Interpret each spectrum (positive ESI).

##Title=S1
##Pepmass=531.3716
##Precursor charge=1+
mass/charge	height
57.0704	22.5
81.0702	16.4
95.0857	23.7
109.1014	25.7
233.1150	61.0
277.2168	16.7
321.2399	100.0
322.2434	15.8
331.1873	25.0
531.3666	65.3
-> Fragments with one fitting formula: 109.1014 C8H13+, 95.0857 C7H11+, 81.0702 C6H9+, 57.0704 C4H9+. RT = 5.1 min

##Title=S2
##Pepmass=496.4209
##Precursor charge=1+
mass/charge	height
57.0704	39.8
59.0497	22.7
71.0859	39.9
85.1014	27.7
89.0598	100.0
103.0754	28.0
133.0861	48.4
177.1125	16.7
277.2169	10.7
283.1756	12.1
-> C26H58NO7+; most likely C26H54O7 as [M+NH4]+. No structure assigned. RT = 5.1 min.
Assigned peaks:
- m/z 57.0704 C4H9+
- m/z 59.0497 C3H7O+
- m/z 71.0859 C5H11+
- m/z 85.1014 C6H13+
- m/z 103.0754 C5H11O2+
- m/z 283.1756 C12H27O7+
Possible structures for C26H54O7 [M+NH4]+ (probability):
- 3,6,9,12,15,18-Hexaoxadotriacontan-1-ol, CCCCCCCCCCCCCCOCCOCCOCCOCCOCCOCCO: 0.06
- CCCCCCCCCCCCCOCCOCCOCCOCCOCCOCCOC: 0.04
- none of these: 0.90

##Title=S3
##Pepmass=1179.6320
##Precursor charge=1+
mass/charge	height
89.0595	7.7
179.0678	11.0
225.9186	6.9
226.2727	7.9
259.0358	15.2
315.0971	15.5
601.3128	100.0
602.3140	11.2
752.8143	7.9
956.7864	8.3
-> Composition C56H102NaO20P2+; not identified further. Another ion of the same compound would help confirm this. Some main peaks are unassigned, so the spectrum may be mixed. RT = 5.1 min

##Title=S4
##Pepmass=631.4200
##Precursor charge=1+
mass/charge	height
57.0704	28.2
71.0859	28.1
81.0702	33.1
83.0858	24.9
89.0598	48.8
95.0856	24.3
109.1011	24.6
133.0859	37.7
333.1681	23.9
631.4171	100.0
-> Fragments with one fitting formula: 109.1011 C8H13+, 95.0856 C7H11+, 89.0598 C4H9O2+, 83.0858 C6H11+, 81.0702 C6H9+, 71.0859 C5H11+, 57.0704 C4H9+. Candidate ion formulas, none certain: C37H59O8+ 0.34. RT = 5.1 min

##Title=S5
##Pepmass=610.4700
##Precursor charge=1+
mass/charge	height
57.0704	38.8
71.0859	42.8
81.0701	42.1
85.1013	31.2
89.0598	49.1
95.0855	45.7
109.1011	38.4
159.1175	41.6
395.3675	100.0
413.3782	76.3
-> Ion formula probably C35H64NO7+. RT = 5.1 min.
Assigned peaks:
- m/z 57.0704 C4H9+
- m/z 71.0859 C5H11+
- m/z 81.0701 C6H9+
- m/z 85.1013 C6H13+
- m/z 95.0855 C7H11+
- m/z 109.1011 C8H13+
- m/z 159.1175 C12H15+
- m/z 413.3782 C29H49O+

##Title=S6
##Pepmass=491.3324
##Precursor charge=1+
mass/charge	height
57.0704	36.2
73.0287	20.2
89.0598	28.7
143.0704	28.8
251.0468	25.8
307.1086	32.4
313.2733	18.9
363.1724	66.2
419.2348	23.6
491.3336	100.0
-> Ion formula probably C27H48NaO6+. Another ion of the same compound would help confirm this. RT = 5.1 min.
Assigned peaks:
- m/z 57.0704 C4H9+
- m/z 73.0287 C3H5O2+
- m/z 143.0704 C7H11O3+
- m/z 313.2733 C19H37O3+
- m/z 491.3336 C27H48NaO6+ precursor

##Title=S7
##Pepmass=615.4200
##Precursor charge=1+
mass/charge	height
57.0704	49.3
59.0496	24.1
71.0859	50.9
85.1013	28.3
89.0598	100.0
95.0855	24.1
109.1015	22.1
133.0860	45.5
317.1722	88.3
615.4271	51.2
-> C35H60NaO7+; most likely C35H60O7 as [M+Na]+. No structure assigned. RT = 5.1 min.
Assigned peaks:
- m/z 57.0704 C4H9+
- m/z 59.0496 C3H7O+
- m/z 71.0859 C5H11+
- m/z 85.1013 C6H13+
- m/z 95.0855 C7H11+
- m/z 109.1015 C8H13+
- m/z 317.1722 C17H26NaO4+
- m/z 615.4271 C35H60NaO7+ precursor

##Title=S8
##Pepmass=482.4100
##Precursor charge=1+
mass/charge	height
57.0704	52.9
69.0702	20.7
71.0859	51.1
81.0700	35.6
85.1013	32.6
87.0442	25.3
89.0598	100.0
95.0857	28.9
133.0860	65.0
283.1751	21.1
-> Fragments with one fitting formula: 95.0857 C7H11+, 89.0598 C4H9O2+, 87.0442 C4H7O2+, 85.1013 C6H13+, 81.0700 C6H9+, 71.0859 C5H11+, 69.0702 C5H9+, 57.0704 C4H9+. RT = 5.1 min

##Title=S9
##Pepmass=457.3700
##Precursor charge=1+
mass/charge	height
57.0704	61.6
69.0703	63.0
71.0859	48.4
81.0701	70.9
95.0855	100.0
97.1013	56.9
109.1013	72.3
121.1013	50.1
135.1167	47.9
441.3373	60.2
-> Ion formula probably C30H49O3+. RT = 5.1 min.
Assigned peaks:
- m/z 57.0704 C4H9+
- m/z 69.0703 C5H9+
- m/z 71.0859 C5H11+
- m/z 81.0701 C6H9+
- m/z 95.0855 C7H11+
- m/z 97.1013 C7H13+
- m/z 109.1013 C8H13+
- m/z 135.1167 C10H15+
- m/z 441.3373 C29H45O3+

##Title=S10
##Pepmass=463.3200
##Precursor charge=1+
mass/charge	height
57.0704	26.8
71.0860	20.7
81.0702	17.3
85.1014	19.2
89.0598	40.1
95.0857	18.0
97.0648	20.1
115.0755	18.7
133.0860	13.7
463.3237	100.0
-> Fragments with one fitting formula: 95.0857 C7H11+, 89.0598 C4H9O2+, 85.1014 C6H13+, 81.0702 C6H9+, 71.0860 C5H11+, 57.0704 C4H9+. Candidate ion formulas, none certain: C23H47N2O5S+ 0.11; C24H48O6P+ 0.10. RT = 5.1 min

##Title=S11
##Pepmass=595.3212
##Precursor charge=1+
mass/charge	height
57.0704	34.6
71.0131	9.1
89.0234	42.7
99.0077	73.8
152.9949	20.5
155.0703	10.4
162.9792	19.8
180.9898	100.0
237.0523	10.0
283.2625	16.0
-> Ion formula probably C28H52O11P+. RT = 5.1 min.
Assigned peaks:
- m/z 57.0704 C4H9+
- m/z 71.0131 C3H3O2+
- m/z 89.0234 C3H5O3+
- m/z 99.0077 C4H3O3+
- m/z 152.9949 C3H6O5P+
- m/z 155.0703 C8H11O3+
- m/z 162.9792 C4H4O5P+
- m/z 180.9898 C4H6O6P+
- m/z 237.0523 C8H14O6P+
- m/z 283.2625 C18H35O2+

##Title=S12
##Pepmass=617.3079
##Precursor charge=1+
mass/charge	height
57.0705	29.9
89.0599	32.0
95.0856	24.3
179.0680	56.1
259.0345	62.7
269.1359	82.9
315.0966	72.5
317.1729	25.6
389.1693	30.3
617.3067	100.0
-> Fragments with one fitting formula: 95.0856 C7H11+, 89.0599 C4H9O2+, 57.0705 C4H9+. RT = 5.1 min

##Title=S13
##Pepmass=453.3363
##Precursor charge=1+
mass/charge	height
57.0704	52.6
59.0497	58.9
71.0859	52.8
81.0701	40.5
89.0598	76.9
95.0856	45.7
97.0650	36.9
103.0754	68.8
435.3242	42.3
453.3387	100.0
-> Composition C30H45O3+; not identified further. This scan alone may not settle the call. RT = 5.1 min.
Assigned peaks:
- m/z 57.0704 C4H9+
- m/z 59.0497 C3H7O+
- m/z 71.0859 C5H11+
- m/z 81.0701 C6H9+
- m/z 95.0856 C7H11+
- m/z 97.0650 C6H9O+
- m/z 103.0754 C5H11O2+
- m/z 435.3242 C30H43O2+
- m/z 453.3387 C30H45O3+ precursor

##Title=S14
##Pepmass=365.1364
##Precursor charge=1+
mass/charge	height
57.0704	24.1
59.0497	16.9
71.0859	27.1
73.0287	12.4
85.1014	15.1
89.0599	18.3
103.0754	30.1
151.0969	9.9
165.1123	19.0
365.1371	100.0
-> Fragments with one fitting formula: 89.0599 C4H9O2+, 85.1014 C6H13+, 73.0287 C3H5O2+, 71.0859 C5H11+, 59.0497 C3H7O+, 57.0704 C4H9+. Candidate ion formulas, none certain: C15H26O8P+ 0.36; C22H21O5+ 0.11; C20H22NaO5+ 0.10. RT = 5.1 min

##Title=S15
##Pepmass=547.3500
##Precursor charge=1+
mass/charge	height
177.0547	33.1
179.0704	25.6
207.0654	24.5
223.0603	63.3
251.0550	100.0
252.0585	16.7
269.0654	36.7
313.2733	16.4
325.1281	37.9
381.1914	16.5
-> No annotation. RT = 5.1 min

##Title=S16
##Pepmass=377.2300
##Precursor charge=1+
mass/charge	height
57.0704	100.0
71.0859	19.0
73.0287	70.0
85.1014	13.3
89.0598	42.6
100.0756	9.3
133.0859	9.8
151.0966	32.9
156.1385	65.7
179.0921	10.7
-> Fragments with one fitting formula: 89.0598 C4H9O2+, 85.1014 C6H13+, 73.0287 C3H5O2+, 71.0859 C5H11+, 57.0704 C4H9+. RT = 5.1 min

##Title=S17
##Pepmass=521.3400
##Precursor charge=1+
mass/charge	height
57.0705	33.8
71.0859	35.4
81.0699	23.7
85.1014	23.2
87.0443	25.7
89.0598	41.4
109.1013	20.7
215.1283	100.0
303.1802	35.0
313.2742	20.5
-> Fragments with one fitting formula: 109.1013 C8H13+, 89.0598 C4H9O2+, 87.0443 C4H7O2+, 85.1014 C6H13+, 81.0699 C6H9+, 71.0859 C5H11+, 57.0705 C4H9+. RT = 5.1 min

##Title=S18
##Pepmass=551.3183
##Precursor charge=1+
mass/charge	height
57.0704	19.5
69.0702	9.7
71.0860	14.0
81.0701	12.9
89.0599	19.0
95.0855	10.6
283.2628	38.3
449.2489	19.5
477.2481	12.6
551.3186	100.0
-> C28H48NaO9+; most likely C28H48O9 as [M+Na]+. No structure assigned. RT = 5.1 min.
Assigned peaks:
- m/z 57.0704 C4H9+
- m/z 69.0702 C5H9+
- m/z 71.0860 C5H11+
- m/z 81.0701 C6H9+
- m/z 89.0599 C4H9O2+
- m/z 95.0855 C7H11+
- m/z 283.2628 C18H35O2+
- m/z 449.2489 C23H38NaO7+
- m/z 477.2481 C24H38NaO8+
- m/z 551.3186 C28H48NaO9+ precursor

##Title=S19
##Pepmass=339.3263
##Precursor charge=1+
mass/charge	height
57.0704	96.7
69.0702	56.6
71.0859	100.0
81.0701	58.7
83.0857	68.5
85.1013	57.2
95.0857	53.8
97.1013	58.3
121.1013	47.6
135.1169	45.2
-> Tentatively 8-hydroxydocosanoic acid, CCCCCCCCCCCCCCC(O)CCCCCCC(=O)O or a related isomer (C22H44O3, [M+H-H2O]+). Class: Fatty Acyls. RT = 5.1 min.
Assigned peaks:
- m/z 57.0704 C4H9+
- m/z 69.0702 C5H9+
- m/z 71.0859 C5H11+
- m/z 81.0701 C6H9+
- m/z 83.0857 C6H11+
- m/z 85.1013 C6H13+
- m/z 95.0857 C7H11+
- m/z 97.1013 C7H13+
- m/z 135.1169 C10H15+

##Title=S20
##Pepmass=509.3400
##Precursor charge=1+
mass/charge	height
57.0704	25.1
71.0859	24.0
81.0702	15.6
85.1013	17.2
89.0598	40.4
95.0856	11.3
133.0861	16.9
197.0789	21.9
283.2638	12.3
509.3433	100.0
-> Fragments with one fitting formula: 95.0856 C7H11+, 89.0598 C4H9O2+, 85.1013 C6H13+, 81.0702 C6H9+, 71.0859 C5H11+, 57.0704 C4H9+. RT = 5.2 min

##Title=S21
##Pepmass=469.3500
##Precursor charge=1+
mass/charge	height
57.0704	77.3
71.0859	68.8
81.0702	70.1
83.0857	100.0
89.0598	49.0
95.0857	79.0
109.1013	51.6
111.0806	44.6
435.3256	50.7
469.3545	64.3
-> Ion formula probably C27H49O6+. This scan alone may not settle the call. RT = 5.2 min.
Assigned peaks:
- m/z 57.0704 C4H9+
- m/z 71.0859 C5H11+
- m/z 81.0702 C6H9+
- m/z 83.0857 C6H11+
- m/z 95.0857 C7H11+
- m/z 109.1013 C8H13+
- m/z 111.0806 C7H11O+
- m/z 469.3545 C27H49O6+ precursor

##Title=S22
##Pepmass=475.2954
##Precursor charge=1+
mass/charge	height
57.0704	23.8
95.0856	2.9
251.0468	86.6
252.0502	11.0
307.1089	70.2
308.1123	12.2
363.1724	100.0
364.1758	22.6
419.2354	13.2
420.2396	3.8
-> C28H44O4P+; most likely C28H43O4P as [M+H]+. No structure assigned. RT = 5.2 min.
Assigned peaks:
- m/z 57.0704 C4H9+
- m/z 251.0468 C12H12O4P+
- m/z 307.1089 C16H20O4P+
- m/z 363.1724 C20H28O4P+
- m/z 419.2354 C24H36O4P+
Possible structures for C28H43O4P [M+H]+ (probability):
- bis(2,4-ditert-butylphenyl) hydrogen phosphate, CC(C)(C)c1ccc(OP(=O)(O)Oc2ccc(C(C)(C)C)cc2C(C)(C)C)c(C(C)(C)C)c1: 0.30
- bis(2,6-ditert-butylphenyl) hydrogen phosphate, CC(C)(C)c1cccc(C(C)(C)C)c1OP(=O)(O)Oc1c(C(C)(C)C)cccc1C(C)(C)C: 0.07
- CC(C)(C)CC(C)(C)c1ccc(OP(=O)(O)Oc2ccc(C(C)(C)CC(C)(C)C)cc2)cc1: 0.04
- bis(3,5-ditert-butylphenyl) hydrogen phosphate, CC(C)(C)c1cc(OP(=O)(O)Oc2cc(C(C)(C)C)cc(C(C)(C)C)c2)cc(C(C)(C)C)c1: 0.03
- none of these: 0.56

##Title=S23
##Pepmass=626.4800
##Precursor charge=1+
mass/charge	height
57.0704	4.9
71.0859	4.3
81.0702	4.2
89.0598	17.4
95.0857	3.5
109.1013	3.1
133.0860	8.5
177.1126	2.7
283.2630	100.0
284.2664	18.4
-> [M+NH4]+ of C32H64O10; probably CCCCCCCCCCCCCCCC(=O)OCCOCCOCCOCCOCCOCCOCCOCCO or a near isomer. Class: Fatty Acyls. RT = 5.2 min.
Assigned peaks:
- m/z 57.0704 C4H9+
- m/z 71.0859 C5H11+
- m/z 81.0702 C6H9+
- m/z 89.0598 C4H9O2+
- m/z 283.2630 C18H35O2+
Possible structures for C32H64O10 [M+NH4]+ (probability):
- CCCCCCCCCCCCCCCC(=O)OCCOCCOCCOCCOCCOCCOCCOCCO: 0.77
- none of these: 0.23

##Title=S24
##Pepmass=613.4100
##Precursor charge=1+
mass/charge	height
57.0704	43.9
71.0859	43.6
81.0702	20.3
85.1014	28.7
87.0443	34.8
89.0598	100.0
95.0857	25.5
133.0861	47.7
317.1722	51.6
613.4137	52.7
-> Fragments with one fitting formula: 95.0857 C7H11+, 89.0598 C4H9O2+, 87.0443 C4H7O2+, 85.1014 C6H13+, 81.0702 C6H9+, 71.0859 C5H11+, 57.0704 C4H9+. RT = 5.2 min

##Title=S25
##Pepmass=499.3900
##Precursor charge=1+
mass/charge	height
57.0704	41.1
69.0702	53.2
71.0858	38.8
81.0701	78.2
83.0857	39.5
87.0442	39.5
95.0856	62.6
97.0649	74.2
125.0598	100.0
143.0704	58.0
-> Fragments with one fitting formula: 95.0856 C7H11+, 87.0442 C4H7O2+, 83.0857 C6H11+, 81.0701 C6H9+, 71.0858 C5H11+, 69.0702 C5H9+, 57.0704 C4H9+. Candidate ion formulas, none certain: C31H51N2O3+ 0.42; C29H56O4P+ 0.15. RT = 5.2 min

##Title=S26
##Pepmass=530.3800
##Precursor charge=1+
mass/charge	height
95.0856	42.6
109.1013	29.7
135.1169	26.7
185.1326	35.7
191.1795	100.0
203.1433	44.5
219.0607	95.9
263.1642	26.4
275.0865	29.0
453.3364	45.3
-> C32H52NO5+; most likely C32H48O5 as [M+NH4]+. No structure assigned. This scan alone may not settle the call. RT = 5.2 min.
Assigned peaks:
- m/z 95.0856 C7H11+
- m/z 109.1013 C8H13+
- m/z 135.1169 C10H15+
- m/z 185.1326 C14H17+
- m/z 191.1795 C14H23+
- m/z 203.1433 C14H19O+
- m/z 263.1642 C16H23O3+
- m/z 453.3364 C30H45O3+

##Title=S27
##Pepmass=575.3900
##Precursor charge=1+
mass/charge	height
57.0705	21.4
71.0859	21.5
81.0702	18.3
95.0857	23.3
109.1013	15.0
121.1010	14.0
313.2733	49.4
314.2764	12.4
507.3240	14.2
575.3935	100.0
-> Fragments with one fitting formula: 109.1013 C8H13+, 95.0857 C7H11+, 81.0702 C6H9+, 71.0859 C5H11+, 57.0705 C4H9+. Candidate ion formulas, none certain: C32H56NaO7+ 0.10. RT = 5.2 min

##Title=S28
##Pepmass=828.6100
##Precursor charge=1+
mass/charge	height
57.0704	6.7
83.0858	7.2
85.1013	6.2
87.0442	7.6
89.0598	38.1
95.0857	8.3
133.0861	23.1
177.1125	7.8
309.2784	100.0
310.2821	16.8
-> Tentatively CCCCCCCCC=CCCCCCCCC(=O)OCCOCCOCCOCCOCCOCCOCCOCCOCCOCCOCCOCCO or a related isomer (C42H82O14, [M+NH4]+). RT = 5.2 min.
Assigned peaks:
- m/z 57.0704 C4H9+
- m/z 83.0858 C6H11+
- m/z 85.1013 C6H13+
- m/z 87.0442 C4H7O2+
- m/z 89.0598 C4H9O2+
- m/z 95.0857 C7H11+
- m/z 177.1125 C8H17O4+
- m/z 309.2784 C20H37O2+
Possible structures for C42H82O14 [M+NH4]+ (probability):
- CCCCCCCCC=CCCCCCCCC(=O)OCCOCCOCCOCCOCCOCCOCCOCCOCCOCCOCCOCCO: 0.67
- none of these: 0.33

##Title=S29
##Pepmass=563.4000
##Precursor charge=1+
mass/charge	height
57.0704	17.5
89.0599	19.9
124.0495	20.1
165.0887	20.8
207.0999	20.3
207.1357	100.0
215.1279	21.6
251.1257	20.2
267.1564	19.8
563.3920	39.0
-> Fragments with one fitting formula: 89.0599 C4H9O2+, 57.0704 C4H9+. RT = 5.2 min

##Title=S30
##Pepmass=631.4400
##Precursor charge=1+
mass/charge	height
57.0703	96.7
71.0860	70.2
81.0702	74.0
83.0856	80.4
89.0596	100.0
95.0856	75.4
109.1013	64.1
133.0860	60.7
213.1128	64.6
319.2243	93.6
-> Ion formula probably C32H64NaO10+. Another ion of the same compound would help confirm this. RT = 5.2 min.
Assigned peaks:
- m/z 57.0703 C4H9+
- m/z 71.0860 C5H11+
- m/z 81.0702 C6H9+
- m/z 83.0856 C6H11+
- m/z 89.0596 C4H9O2+
- m/z 95.0856 C7H11+
- m/z 109.1013 C8H13+
- m/z 213.1128 C11H17O4+

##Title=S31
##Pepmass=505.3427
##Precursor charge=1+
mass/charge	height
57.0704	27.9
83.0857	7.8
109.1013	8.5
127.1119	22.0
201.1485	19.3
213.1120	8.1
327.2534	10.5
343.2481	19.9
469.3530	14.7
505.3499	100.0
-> Fragments with one fitting formula: 109.1013 C8H13+, 83.0857 C6H11+, 57.0704 C4H9+. RT = 5.2 min

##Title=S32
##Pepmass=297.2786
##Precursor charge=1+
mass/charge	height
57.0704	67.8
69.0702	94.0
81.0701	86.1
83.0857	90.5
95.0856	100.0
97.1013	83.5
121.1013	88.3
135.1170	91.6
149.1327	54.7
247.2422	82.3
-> Tentatively the lipid FA 18:1 methyl ester (C19H36O2, [M+H]+). RT = 5.2 min.
Assigned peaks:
- m/z 57.0704 C4H9+
- m/z 69.0702 C5H9+
- m/z 81.0701 C6H9+
- m/z 83.0857 C6H11+
- m/z 95.0856 C7H11+
- m/z 97.1013 C7H13+
- m/z 135.1170 C10H15+
- m/z 149.1327 C11H17+
- m/z 247.2422 C18H31+

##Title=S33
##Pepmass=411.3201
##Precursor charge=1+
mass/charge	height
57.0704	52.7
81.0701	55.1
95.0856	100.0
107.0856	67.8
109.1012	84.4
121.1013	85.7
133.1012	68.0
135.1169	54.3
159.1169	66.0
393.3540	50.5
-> Fragments with one fitting formula: 159.1169 C12H15+, 135.1169 C10H15+, 109.1012 C8H13+, 107.0856 C8H11+, 95.0856 C7H11+, 81.0701 C6H9+, 57.0704 C4H9+. Candidate ion formulas, none certain: C23H43N2O4+ 0.23. RT = 5.2 min

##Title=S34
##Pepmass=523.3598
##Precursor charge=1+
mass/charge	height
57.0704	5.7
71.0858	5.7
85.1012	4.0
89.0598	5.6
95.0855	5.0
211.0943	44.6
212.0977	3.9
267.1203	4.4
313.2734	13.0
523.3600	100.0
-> Ion formula probably C28H52NaO7+. RT = 5.2 min.
Assigned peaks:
- m/z 57.0704 C4H9+
- m/z 71.0858 C5H11+
- m/z 85.1012 C6H13+
- m/z 95.0855 C7H11+
- m/z 211.0943 C9H16NaO4+
- m/z 267.1203 C12H20NaO5+
- m/z 313.2734 C19H37O3+
- m/z 523.3600 C28H52NaO7+ precursor

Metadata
Sample origin: Homo sapiens
Mass spectrometer: Q Exactive
Material: colostrum
Time: day 3
Method: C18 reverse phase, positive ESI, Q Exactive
Extract: ethanol-water (9:1)
